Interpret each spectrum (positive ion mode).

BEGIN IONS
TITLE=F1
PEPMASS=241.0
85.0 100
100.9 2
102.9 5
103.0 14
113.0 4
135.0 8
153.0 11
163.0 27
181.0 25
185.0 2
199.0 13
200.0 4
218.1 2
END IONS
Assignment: Reads as inorganic or metal-containing ion. Observed at 181 s.

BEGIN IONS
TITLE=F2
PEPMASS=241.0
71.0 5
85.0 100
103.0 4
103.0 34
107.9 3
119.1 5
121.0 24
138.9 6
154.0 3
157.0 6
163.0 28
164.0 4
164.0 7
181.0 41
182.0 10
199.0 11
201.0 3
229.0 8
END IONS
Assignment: Reads as inorganic or metal-containing ion. Observed at 214 s.

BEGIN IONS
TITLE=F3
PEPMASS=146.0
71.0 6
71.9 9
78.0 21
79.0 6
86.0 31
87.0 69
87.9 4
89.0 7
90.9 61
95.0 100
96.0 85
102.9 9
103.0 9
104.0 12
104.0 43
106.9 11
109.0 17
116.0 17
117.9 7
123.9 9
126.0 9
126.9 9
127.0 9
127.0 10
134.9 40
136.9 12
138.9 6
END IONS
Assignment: Reads as inorganic or metal-containing ion. This scan alone may not settle the call. Observed at 183 s.

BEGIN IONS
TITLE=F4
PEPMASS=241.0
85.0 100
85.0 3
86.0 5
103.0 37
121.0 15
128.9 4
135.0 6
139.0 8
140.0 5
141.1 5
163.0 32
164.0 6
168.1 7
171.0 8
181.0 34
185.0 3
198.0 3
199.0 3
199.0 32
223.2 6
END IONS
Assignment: Reads as inorganic or metal-containing ion. Observed at 195 s.

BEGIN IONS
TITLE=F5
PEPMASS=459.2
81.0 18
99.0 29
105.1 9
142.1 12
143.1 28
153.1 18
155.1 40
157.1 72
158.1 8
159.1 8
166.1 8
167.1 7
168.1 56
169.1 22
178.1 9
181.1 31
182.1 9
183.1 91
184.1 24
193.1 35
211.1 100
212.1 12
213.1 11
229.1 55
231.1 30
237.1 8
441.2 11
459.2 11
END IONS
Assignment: [M+Na]+ of C23H32O8; a weak lead is C=C1C(=O)OC2CC(COC(=O)C(C)C)=C(C(C)CCCOC(C)=O)C(OC(C)=O)C12 or something close to it. This scan alone may not settle the call. Observed at 194 s.
Possible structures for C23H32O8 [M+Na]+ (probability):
- C=C1C(=O)OC2CC(COC(=O)C(C)C)=C(C(C)CCCOC(C)=O)C(OC(C)=O)C12 (0.33)
- something else (0.67)

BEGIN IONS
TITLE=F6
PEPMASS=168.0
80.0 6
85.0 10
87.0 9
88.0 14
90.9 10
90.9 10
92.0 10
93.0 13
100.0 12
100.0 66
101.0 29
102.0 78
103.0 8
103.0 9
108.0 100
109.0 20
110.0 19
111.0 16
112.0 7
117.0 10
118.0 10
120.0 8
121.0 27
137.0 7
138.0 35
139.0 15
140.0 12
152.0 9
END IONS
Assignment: Reads as magnesium adduct ion (MgC5H8N2OS+). Observed at 198 s.

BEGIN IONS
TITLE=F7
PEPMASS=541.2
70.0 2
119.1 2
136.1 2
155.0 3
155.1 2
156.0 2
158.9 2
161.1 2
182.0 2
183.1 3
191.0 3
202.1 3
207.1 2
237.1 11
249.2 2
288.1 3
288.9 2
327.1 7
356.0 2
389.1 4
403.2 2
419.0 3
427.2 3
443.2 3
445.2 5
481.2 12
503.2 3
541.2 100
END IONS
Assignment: Likely formula C27H34O10 ([M+Na]+, ion C27H34NaO10+). Class: Prenol lipids. This scan alone may not settle the call. Observed at 185 s.

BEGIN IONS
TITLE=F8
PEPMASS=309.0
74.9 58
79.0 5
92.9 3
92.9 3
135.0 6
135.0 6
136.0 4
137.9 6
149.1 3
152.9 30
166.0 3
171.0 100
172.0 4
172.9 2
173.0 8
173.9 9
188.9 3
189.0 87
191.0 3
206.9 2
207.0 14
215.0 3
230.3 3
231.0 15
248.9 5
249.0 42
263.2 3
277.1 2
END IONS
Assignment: Reads as inorganic or metal-containing ion. Observed at 209 s.

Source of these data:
Acquired on: Maxis II HD Bruker q-TOF
Preparation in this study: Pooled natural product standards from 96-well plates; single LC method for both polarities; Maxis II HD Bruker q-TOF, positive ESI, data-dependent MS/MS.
Run type: standard
Data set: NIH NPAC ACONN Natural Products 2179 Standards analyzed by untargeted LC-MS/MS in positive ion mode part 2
